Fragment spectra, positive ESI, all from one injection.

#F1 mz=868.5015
Large | 537.3930 / 538.3915
Small | 332.3920 / 346.0167 / 535.2832 / 536.4166 / 538.4839 / 539.3989 / 540.3912 [C30H54NO7+] / 592.5828
Result: Best ion formula, uncertain: C45H74NO15+. A better scan would help confirm this. Elutes at 5.6 min.

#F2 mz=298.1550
Large | 123.0524 / 126.9538 / 128.9828 / 144.9611 / 163.9728 / 199.0618 / 200.0692 [C12H10NO2+ (loss of C5H10N2)] / 216.9836 / 242.0932 [C13H12N3O2+ (loss of C4H8)] / 298.1586
Result: Best ion formula, uncertain: C17H20N3O2+. Elutes at 6.6 min.

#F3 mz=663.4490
Large | 345.1649 [C27H21+] / 346.1634 / 439.1968 [C26H32O4P+] / 495.2626 [C30H40O4P+ (loss of C12H24)] / 496.3005 / 551.3245 [C34H48O4P+ (loss of C8H16)] / 552.3310 / 607.3933 [C38H56O4P+ (loss of C4H8)] / 663.4489 [precursor]
Small | 109.0780
Result: [M+H]+ of C42H63O4P; a weak lead is Tris(2,4-di-tert-butylphenyl)phosphate, CC(C)(C)c1ccc(OP(=O)(Oc2ccc(C(C)(C)C)cc2C(C)(C)C)Oc2ccc(C(C)(C)C)cc2C(C)(C)C)c(C(C)(C)C)c1 or something close to it. Class: Organic phosphoric acids and derivatives. Elutes at 7.1 min.
Candidates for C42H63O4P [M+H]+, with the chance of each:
- Tris(2,4-di-tert-butylphenyl)phosphate, CC(C)(C)c1ccc(OP(=O)(Oc2ccc(C(C)(C)C)cc2C(C)(C)C)Oc2ccc(C(C)(C)C)cc2C(C)(C)C)c(C(C)(C)C)c1 (43%)
- tris(2,6-ditert-butylphenyl) phosphate, CC(C)(C)c1cccc(C(C)(C)C)c1OP(=O)(Oc1c(C(C)(C)C)cccc1C(C)(C)C)Oc1c(C(C)(C)C)cccc1C(C)(C)C (7%)
- not listed (50%)

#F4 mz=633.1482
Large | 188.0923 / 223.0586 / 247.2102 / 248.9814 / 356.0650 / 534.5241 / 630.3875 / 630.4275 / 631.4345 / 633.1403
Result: Best ion formula, uncertain: C27H30NaO16+. This ion alone may not settle the call. Much of the strong signal is not assigned to this ion. Elutes at 7.7 min.

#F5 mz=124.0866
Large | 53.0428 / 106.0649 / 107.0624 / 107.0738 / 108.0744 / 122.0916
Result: Best ion formula, uncertain: C6H10N3+. A better scan would help confirm this. Much of the strong signal is not assigned to this ion. Elutes at 8.1 min.

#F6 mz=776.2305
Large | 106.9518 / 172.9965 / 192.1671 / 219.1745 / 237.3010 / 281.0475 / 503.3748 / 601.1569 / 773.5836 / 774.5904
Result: Likely siloxane background ion. A better scan would help confirm this. Elutes at 8.8 min.

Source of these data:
Acquired on: maXis
Dose: 10 µM
Run type: standard
Extract: methanol
Data set: NIH Pharmacologically Active Library
